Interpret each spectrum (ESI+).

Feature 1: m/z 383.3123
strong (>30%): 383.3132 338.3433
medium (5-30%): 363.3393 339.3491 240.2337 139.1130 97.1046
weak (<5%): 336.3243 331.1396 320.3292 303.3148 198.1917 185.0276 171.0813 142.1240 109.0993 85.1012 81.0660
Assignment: Tentative composition C21H44NaO4+. Another ion of the same compound would help confirm this. Retention time: 7.6 min.

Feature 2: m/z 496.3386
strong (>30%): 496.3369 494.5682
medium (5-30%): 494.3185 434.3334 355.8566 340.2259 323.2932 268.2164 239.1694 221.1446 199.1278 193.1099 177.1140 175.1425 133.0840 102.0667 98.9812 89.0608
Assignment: Tentative composition C24H51NO7P+. This spectrum alone may not be enough to confirm it. Retention time: 7.6 min.

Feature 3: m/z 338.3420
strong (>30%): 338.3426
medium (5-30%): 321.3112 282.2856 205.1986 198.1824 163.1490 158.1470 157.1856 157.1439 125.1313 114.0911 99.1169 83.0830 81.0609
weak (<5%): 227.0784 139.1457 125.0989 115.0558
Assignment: Tentative composition C22H44NO+. Retention time: 7.7 min.

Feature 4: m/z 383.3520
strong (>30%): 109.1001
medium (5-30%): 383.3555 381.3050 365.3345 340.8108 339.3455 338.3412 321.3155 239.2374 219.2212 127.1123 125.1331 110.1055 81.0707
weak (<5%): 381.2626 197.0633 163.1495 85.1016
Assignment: Likely formula C24H46O3 ([M+H]+, ion C24H47O3+). Confidence 0.87. Retention time: 7.8 min.
Fragment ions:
  383.3555 = precursor
  321.3155 = C22H41O+ (loss of C2H6O2)
  239.2374 = C16H31O+
  127.1123 = C8H15O+
  125.1331 = C9H17+
  109.1001 = C8H13+
  85.1016 = C6H13+
  81.0707 = C6H9+

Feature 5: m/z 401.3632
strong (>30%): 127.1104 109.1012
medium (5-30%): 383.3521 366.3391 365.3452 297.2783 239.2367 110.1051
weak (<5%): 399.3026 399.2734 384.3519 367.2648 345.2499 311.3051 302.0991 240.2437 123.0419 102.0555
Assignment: Tentative composition C24H49O4+. Another ion of the same compound would help confirm this. Confidence 0.90. Retention time: 7.8 min.
Fragment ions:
  383.3521 = C24H47O3+ (loss of H2O)
  297.2783 = C19H37O2+
  239.2367 = C16H31O+
  109.1012 = C8H13+

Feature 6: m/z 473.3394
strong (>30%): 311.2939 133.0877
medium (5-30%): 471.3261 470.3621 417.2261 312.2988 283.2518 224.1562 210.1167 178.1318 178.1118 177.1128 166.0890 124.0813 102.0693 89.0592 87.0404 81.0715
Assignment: Low-mass fragments fit 89.0592 C4H9O2+. Retention time: 7.9 min.

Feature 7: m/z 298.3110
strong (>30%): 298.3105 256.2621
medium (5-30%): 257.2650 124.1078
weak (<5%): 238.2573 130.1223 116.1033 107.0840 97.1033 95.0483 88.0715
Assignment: Tentatively N-ethylheptadecanamide, CCCCCCCCCCCCCCCCC(=O)NCC or a related isomer (C19H39NO, [M+H]+). This scan alone may not settle the call. Confidence 0.50. Retention time: 7.9 min.
Fragment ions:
  298.3105 = precursor
  256.2621 = C16H34NO+ (loss of C3H6)
  130.1223 = C7H16NO+

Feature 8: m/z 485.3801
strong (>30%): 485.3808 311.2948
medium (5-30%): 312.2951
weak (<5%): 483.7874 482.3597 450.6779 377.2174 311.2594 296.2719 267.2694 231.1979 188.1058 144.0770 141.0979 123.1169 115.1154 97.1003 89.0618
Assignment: Tentative composition C28H53O6+. This scan alone may not settle the call. Confidence 0.75. Retention time: 7.9 min.
Possible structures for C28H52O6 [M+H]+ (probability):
  C=C(C)C(=O)OCCOCCOCCOC(=O)CCCCCCCCCCCCCCCCC: 17%
  none of these: 83%
Fragment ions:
  485.3808 = precursor
  311.2948 = C20H39O2+
  311.2594 = C19H35O3+
  123.1169 = C9H15+
  97.1003 = C7H13+

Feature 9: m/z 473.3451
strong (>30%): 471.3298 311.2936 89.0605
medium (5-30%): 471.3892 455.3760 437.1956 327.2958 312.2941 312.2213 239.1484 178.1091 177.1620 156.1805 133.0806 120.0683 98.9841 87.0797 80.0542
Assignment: Likely formula C26H48O7 ([M+H]+, ion C26H49O7+). This scan alone may not settle the call. Confidence 0.70. Retention time: 7.9 min.
Possible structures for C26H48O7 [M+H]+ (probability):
  2,2-dicyclohexyl-1,4,7,10,13,16,19-heptaoxacyclohenicosane, C1CCC(C2(C3CCCCC3)COCCOCCOCCOCCOCCOCCO2)CC1: 27%
  none of these: 73%
Fragment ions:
  311.2936 = C20H39O2+
  239.1484 = C10H23O6+
  87.0797 = C5H11O+

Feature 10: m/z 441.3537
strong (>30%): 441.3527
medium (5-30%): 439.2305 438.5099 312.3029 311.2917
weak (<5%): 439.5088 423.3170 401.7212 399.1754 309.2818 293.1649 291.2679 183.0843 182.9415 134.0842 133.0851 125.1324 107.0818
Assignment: Tentative composition C24H50NaO5+. Another ion of the same compound would help confirm this. Retention time: 7.9 min.

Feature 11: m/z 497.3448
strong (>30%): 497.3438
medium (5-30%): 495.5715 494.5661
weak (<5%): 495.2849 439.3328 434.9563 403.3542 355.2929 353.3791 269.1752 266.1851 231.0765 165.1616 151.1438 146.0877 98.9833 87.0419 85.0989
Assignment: Tentative composition C28H49O7+. This scan alone may not settle the call. Retention time: 8.0 min.

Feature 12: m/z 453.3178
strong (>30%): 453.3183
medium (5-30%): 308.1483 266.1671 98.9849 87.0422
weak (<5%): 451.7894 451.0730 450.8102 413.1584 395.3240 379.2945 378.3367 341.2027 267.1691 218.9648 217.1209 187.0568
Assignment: Tentative composition C24H46NaO6+. This scan alone may not settle the call. Retention time: 8.0 min.

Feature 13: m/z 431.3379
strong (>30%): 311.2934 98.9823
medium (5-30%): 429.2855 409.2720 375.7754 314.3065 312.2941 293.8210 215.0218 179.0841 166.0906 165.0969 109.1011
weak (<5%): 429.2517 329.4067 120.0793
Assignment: Likely formula C24H46O6 ([M+H]+, ion C24H47O6+). Confidence 0.79. Retention time: 8.0 min.
Possible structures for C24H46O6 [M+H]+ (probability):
  2-[2-(2-octadecanoyloxyethoxy)ethoxy]acetic acid, CCCCCCCCCCCCCCCCCC(=O)OCCOCCOCC(=O)O: 48%
  Sorbitan stearate, CCCCCCCCCCCCCCCCCC(=O)OCC(O)C1OCC(O)C1O: 5%
  none of these: 47%
Fragment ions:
  311.2934 = C20H39O2+
  109.1011 = C8H13+

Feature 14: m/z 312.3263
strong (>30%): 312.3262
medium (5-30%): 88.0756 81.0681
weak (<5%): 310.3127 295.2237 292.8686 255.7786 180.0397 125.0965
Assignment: Composition C20H42NO+; not identified further. This scan alone may not settle the call. Retention time: 8.0 min.

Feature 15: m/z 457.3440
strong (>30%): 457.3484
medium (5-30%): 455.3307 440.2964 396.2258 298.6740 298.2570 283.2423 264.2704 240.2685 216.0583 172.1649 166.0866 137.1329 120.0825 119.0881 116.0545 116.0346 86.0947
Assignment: Low-mass fragments fit 137.1329 C10H17+, 116.0346 C4H6NO3+. Retention time: 8.1 min.

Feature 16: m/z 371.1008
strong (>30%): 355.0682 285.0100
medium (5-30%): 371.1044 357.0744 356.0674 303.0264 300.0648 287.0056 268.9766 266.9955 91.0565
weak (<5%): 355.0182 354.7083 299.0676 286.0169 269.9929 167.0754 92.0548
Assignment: Likely siloxane background ion. Confidence 0.95. Retention time: 8.1 min.

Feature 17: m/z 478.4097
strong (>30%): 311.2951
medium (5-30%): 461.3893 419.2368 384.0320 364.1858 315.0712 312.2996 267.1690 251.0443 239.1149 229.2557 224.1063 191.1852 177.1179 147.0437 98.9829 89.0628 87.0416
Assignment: Likely formula C26H52O6 ([M+NH4]+, ion C26H56NO6+). Much of the strong signal is not assigned to this ion. Retention time: 8.2 min.

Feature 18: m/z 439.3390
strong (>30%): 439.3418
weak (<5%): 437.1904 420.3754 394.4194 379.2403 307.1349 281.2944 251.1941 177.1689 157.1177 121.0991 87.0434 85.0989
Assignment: Tentative composition C24H48NaO5+. Another ion of the same compound would help confirm this. Retention time: 8.2 min.

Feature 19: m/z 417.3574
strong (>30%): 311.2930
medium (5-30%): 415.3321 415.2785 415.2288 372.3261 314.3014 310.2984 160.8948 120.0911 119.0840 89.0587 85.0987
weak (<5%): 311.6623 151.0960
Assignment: Tentatively 2-[2-(2-hydroxyethoxy)ethoxy]ethyl 16-methylheptadecanoate, CC(C)CCCCCCCCCCCCCCC(=O)OCCOCCOCCO or a related isomer (C24H48O5, [M+H]+). Confidence 0.50. Retention time: 8.2 min.
Possible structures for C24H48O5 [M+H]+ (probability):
  2-[2-(2-hydroxyethoxy)ethoxy]ethyl 16-methylheptadecanoate, CC(C)CCCCCCCCCCCCCCC(=O)OCCOCCOCCO: 34%
  2-[2-(2-hydroxyethoxy)ethoxy]ethyl octadecanoate, CCCCCCCCCCCCCCCCCC(=O)OCCOCCOCCO: 23%
  CCCCCCCCCCCCCCC1(CCCOCC(CO)OC)OCCO1: 5%
  2-[2-(2-hydroxyethoxy)ethoxy]ethyl 2-octyldecanoate, CCCCCCCCC(CCCCCCCC)C(=O)OCCOCCOCCO: 5%
  CCCCCCCCCCCC1(CCCCCCOCC(CO)OC)OCCO1: 4%
  none of these: 29%
Fragment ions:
  311.2930 = C20H39O2+
  151.0960 = C6H15O4+

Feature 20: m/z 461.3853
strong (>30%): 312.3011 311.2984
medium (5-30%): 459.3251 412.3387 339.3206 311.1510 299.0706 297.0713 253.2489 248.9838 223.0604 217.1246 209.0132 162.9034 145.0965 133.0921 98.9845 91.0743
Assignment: Tentative composition C26H53O6+. Another ion of the same compound would help confirm this. Much of the strong signal is not assigned to this ion. Retention time: 8.2 min.

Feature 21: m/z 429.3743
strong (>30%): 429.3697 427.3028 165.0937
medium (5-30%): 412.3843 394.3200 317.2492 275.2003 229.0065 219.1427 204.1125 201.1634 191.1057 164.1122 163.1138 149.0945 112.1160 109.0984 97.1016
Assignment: Tentative composition C29H49O2+. Much of the strong signal is not assigned to this ion. Retention time: 8.3 min.

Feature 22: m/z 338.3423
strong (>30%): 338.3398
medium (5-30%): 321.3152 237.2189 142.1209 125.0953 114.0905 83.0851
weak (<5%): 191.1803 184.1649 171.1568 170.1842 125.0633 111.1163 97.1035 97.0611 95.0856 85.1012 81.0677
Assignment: Tentatively the lipid FA 22:1 amide (C22H43NO, [M+H]+). Retention time: 8.3 min.

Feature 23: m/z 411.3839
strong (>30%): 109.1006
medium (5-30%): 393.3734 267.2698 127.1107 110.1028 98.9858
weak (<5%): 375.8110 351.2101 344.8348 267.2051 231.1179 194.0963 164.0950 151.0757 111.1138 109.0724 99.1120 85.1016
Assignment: Composition C26H51O3+; not identified further. This scan alone may not settle the call. Confidence 0.91. Retention time: 8.3 min.
Possible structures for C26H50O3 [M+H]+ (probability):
  4-(oxolan-2-yl)butan-2-yl octadecanoate, CCCCCCCCCCCCCCCCCC(=O)OC(C)CCC1CCCO1: 11%
  6-(oxiran-2-yl)hexyl octadecanoate, CCCCCCCCCCCCCCCCCC(=O)OCCCCCCC1CO1: 5%
  none of these: 84%
Fragment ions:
  393.3734 = C26H49O2+ (loss of H2O)
  127.1107 = C8H15O+
  109.1006 = C8H13+

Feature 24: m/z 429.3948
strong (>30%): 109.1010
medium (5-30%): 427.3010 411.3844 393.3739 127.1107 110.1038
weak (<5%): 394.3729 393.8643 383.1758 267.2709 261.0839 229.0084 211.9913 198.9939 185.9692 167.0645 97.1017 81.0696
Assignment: Composition C26H53O4+; not identified further. This scan alone may not settle the call. Confidence 0.91. Retention time: 8.3 min.
Fragment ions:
  411.3844 = C26H51O3+ (loss of H2O)
  393.3739 = C26H49O2+ (loss of 2 H2O)
  127.1107 = C8H15O+
  109.1010 = C8H13+
  81.0696 = C6H9+

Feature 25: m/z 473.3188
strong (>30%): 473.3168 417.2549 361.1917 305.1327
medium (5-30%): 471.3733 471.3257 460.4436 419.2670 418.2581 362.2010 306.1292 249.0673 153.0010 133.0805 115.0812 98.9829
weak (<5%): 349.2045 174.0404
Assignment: Tentative composition C31H41N2O2+. This scan alone may not settle the call. Confidence 0.66. Retention time: 8.4 min.
Fragment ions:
  473.3168 = precursor
  419.2670 = C27H35N2O2+ (loss of C4H6)
  417.2549 = C27H33N2O2+ (loss of C4H8)
  362.2010 = C28H26+•
  361.1917 = C23H25N2O2+

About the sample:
Organism: Homo sapiens
Instrument: maXis
Study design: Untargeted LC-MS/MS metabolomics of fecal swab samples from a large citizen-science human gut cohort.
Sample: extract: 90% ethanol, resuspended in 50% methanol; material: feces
Project: AmericanGut3K dataset
Accession: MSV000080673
